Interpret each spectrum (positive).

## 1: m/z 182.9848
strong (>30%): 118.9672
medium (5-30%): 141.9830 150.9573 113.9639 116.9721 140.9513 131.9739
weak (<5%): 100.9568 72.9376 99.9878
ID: Reads as inorganic or metal-containing ion. Confidence 0.80. It comes off at 6.1 min.

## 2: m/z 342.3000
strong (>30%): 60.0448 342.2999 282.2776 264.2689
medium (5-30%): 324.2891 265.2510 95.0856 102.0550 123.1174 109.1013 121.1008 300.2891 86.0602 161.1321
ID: Likely the lipid Cer 20:0;O3 (C20H41NO4, [M+H-H2O]+). Confidence 0.74. It comes off at 6.4 min.
Annotated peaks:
- m/z 60.0448 C2H6NO+
- m/z 86.0602 C4H8NO+
- m/z 95.0856 C7H11+
- m/z 102.0550 C4H8NO2+
- m/z 109.1013 C8H13+
- m/z 121.1008 C9H13+
- m/z 123.1174 C9H15+
- m/z 161.1321 C12H17+
- m/z 264.2689 C18H34N+
- m/z 300.2891 C18H38NO2+
- m/z 324.2891 C20H38NO2+
- m/z 342.2999 precursor

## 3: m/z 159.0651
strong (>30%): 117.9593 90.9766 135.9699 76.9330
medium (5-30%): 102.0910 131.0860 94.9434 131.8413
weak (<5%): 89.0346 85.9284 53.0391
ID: Reads as inorganic or metal-containing ion. This scan alone may not settle the call. Confidence 0.78. It comes off at 6.2 min.

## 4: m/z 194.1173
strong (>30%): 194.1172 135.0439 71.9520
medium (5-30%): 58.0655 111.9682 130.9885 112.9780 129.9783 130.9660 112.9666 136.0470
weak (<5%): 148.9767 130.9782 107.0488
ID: C11H16NO2+; most likely C11H16NO2 as [M]+. No structure assigned. Confidence 0.81. It comes off at 5.8 min.
Annotated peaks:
- m/z 58.0655 C3H8N+
- m/z 135.0439 C8H7O2+
- m/z 194.1172 precursor
Structure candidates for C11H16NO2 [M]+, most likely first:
- (4-carboxyphenyl)methyl-trimethylazanium, C[N+](C)(C)Cc1ccc(C(=O)O)cc1, p=0.48
- (3-carboxyphenyl)methyl-trimethylazanium, C[N+](C)(C)Cc1cccc(C(=O)O)c1, p=0.03
- other, p=0.49

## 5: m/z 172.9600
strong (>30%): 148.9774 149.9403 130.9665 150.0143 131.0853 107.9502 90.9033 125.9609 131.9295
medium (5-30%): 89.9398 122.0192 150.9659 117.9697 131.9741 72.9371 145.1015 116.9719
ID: Reads as inorganic or metal-containing ion. Confidence 0.80. It comes off at 6.2 min.

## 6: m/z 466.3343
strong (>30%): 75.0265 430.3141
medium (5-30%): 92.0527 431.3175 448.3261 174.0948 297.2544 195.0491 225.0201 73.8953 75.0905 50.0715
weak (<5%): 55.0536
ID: [M+H]+ of C27H47NO3S; a weak lead is CSCCNC(=O)CCC(C)C1CCC2C3CCC4CC(O)CCC4(C)C3CC(O)C12C or something close to it. Class: Steroids and steroid derivatives. Confidence 0.52. It comes off at 6.0 min.
Annotated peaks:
- m/z 55.0536 C4H7+
- m/z 75.0265 C3H7S+
- m/z 92.0527 C3H10NS+
- m/z 174.0948 C8H16NOS+
- m/z 430.3141 C27H44NOS+
Structure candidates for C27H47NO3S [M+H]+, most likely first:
- CSCCNC(=O)CCC(C)C1CCC2C3CCC4CC(O)CCC4(C)C3CC(O)C12C, p=0.43
- CSCCNC(=O)CCC(C)C1CCC2C3C(O)CC4CC(O)CCC4(C)C3CCC12C, p=0.19
- other, p=0.38

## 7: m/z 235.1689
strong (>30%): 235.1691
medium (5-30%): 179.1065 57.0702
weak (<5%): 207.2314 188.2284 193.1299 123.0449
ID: [M+H]+ of C15H22O2, probably 3,5-Ditert-butyl-4-hydroxybenzaldehyde, CC(C)(C)c1cc(C=O)cc(C(C)(C)C)c1O. Confidence 0.88. It comes off at 6.3 min.
Annotated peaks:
- m/z 57.0702 C4H9+ (*C(C)(C)C)
- m/z 123.0449 C7H7O2+
- m/z 179.1065 C11H15O2+ (*c1cc(C=O)cc(C(C)(C)C)c1O)
- m/z 235.1691 precursor
Structure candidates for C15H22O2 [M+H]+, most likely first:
- 3,5-Ditert-butyl-4-hydroxybenzaldehyde, CC(C)(C)c1cc(C=O)cc(C(C)(C)C)c1O, p=0.88
- 3,5-Di-tert-butylsalicylaldehyde, CC(C)(C)c1cc(C=O)c(O)c(C(C)(C)C)c1, p=0.06
- other, p=0.06

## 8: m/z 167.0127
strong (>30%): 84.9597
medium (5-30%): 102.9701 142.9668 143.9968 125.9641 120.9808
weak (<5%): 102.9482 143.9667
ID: Reads as inorganic or metal-containing ion. Confidence 0.80. It comes off at 6.1 min.

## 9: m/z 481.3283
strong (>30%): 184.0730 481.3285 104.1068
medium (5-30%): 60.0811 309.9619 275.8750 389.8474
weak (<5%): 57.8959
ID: Fragments with one fitting formula: 104.1068 C5H14NO+, 60.0811 C3H10N+. Often a marker: 104.1068 (choline); isomers are possible. It comes off at 5.9 min.

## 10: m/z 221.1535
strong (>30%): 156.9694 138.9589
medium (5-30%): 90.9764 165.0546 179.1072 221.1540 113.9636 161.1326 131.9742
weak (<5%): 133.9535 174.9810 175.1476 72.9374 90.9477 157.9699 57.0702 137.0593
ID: Best ion formula, uncertain: C14H21O2+. Some main peaks are unassigned, so the spectrum may be mixed. It comes off at 6.4 min.

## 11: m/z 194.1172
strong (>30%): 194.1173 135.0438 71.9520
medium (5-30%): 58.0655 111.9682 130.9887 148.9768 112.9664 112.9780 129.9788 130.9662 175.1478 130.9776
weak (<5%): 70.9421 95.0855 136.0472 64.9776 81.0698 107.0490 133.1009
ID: C11H16NO2+; most likely C11H16NO2 as [M]+. No structure assigned. It comes off at 6.4 min.

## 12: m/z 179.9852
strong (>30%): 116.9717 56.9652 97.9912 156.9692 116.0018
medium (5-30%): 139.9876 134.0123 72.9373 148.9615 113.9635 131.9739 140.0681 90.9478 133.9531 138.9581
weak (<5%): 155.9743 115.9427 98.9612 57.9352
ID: Reads as inorganic or metal-containing ion. Confidence 0.80. It comes off at 6.3 min.

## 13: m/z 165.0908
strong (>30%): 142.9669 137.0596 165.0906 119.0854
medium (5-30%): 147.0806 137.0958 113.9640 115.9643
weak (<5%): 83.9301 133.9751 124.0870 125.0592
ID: C10H13O2+; most likely C10H12O2 as [M+H]+. No structure assigned. Confidence 0.80. It comes off at 6.1 min.
Annotated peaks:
- m/z 119.0854 C9H11+
- m/z 137.0596 C8H9O2+
- m/z 137.0958 C9H13O+
- m/z 147.0806 C10H11O+
- m/z 165.0906 precursor
Structure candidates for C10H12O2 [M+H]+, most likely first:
- Thymoquinone, CC1=CC(=O)C(C(C)C)=CC1=O, p=0.26
- 3-methyl-6-propan-2-ylcyclohexa-3,5-diene-1,2-dione, CC1=CC=C(C(C)C)C(=O)C1=O, p=0.09
- 2-methyl-6-propan-2-ylcyclohexa-2,5-diene-1,4-dione, CC1=CC(=O)C=C(C(C)C)C1=O, p=0.07
- 2-ethylidene-4-propan-2-ylcyclopent-4-ene-1,3-dione, CC=C1C(=O)C=C(C(C)C)C1=O, p=0.05
- 2,6-dimethyl-2,3-dihydro-1-benzofuran-4-ol, Cc1cc(O)c2c(c1)OC(C)C2, p=0.04
- other, p=0.49

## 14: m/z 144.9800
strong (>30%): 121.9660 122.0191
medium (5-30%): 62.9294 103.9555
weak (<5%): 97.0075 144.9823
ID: Reads as inorganic or metal-containing ion. Confidence 0.80. It comes off at 5.9 min.

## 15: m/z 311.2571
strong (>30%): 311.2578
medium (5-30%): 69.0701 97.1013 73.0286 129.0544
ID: C19H35O3+; most likely C19H34O3 as [M+H]+. No structure assigned. Confidence 0.72. It comes off at 6.3 min.
Annotated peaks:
- m/z 69.0701 C5H9+
- m/z 73.0286 C3H5O2+
- m/z 97.1013 C7H13+
- m/z 129.0544 C6H9O3+
- m/z 311.2578 precursor
Structure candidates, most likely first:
- CCC1CC(CC)C(C(O)CC(=O)OC2(CC)CCCC2)C1 as [M+H]+, p=0.06
- 18-methoxy-18-oxooctadecanoic acid, COC(=O)CCCCCCCCCCCCCCCCC(=O)O as [M+H-H2O]+, p=0.04
- other, p=0.90

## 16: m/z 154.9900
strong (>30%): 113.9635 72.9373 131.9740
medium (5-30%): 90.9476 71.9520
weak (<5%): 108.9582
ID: Reads as inorganic or metal-containing ion. Confidence 0.80. It comes off at 6.2 min.

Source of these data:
Organism: Rattus norvegicus
MS platform: Q Exactive
Method: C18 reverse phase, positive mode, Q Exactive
Extract: 50% MeOH
Setting: site MI
Material: cecum
Dataset: CMI - SEED - Cecum Metabolomics
